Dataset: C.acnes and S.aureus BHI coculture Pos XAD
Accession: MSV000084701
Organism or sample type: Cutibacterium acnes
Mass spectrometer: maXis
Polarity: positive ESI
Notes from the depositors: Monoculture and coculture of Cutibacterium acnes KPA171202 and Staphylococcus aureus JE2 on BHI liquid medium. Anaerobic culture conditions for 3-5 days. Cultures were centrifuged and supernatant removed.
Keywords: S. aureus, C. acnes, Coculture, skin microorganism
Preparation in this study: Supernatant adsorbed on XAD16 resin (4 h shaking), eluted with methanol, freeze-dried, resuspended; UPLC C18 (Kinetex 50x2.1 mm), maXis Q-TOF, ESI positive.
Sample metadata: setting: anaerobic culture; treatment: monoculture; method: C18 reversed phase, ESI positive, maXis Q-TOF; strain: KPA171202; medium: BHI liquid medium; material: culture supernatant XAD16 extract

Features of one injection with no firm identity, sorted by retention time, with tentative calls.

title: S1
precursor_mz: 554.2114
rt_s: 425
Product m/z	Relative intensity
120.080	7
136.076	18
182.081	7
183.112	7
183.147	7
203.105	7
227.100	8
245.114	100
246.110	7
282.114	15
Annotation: Ion formula probably C28H32N3O9+. This scan alone may not settle the call.
Assigned peaks: 120.080 C8H10N+ | 136.076 C8H10NO+ | 182.081 C9H12NO3+ | 183.112 C9H15N2O2+ | 203.105 C13H15O2+ | 227.100 C10H15N2O4+ | 245.114 C10H17N2O5+ | 246.110 C14H16NO3+ | 282.114 C20H14N2+•

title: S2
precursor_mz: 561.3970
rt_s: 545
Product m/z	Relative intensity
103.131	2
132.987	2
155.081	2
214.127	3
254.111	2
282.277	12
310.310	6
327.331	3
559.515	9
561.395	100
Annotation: Ion formula probably C28H58NaO9+. This ion alone may not settle the call.

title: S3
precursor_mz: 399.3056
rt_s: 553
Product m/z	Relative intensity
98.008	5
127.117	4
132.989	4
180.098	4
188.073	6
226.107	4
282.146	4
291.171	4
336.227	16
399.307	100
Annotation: Ion formula probably C21H44NaO5+. This ion alone may not settle the call.

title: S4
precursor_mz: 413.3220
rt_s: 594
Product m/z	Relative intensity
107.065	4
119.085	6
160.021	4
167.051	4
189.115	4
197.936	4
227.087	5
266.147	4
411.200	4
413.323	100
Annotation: Ion formula probably C22H46NaO5+. This ion alone may not settle the call.

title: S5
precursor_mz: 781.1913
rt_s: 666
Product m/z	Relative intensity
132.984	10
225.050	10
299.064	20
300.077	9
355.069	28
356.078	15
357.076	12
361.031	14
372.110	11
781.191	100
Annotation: Reads as siloxane background ion. This scan alone may not settle the call.

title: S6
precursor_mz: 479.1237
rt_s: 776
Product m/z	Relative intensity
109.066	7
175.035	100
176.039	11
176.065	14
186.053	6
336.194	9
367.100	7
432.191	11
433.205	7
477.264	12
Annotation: Formula candidates: C23H22F3N2O4S+, score 0.53. If right, neutral C23H21F3N2O4S, [M+H]+. If C23H22F3N2O4S+: peaks explained: 186.053 C11H8NO2+, 109.066 C4H10FO2+. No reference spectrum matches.
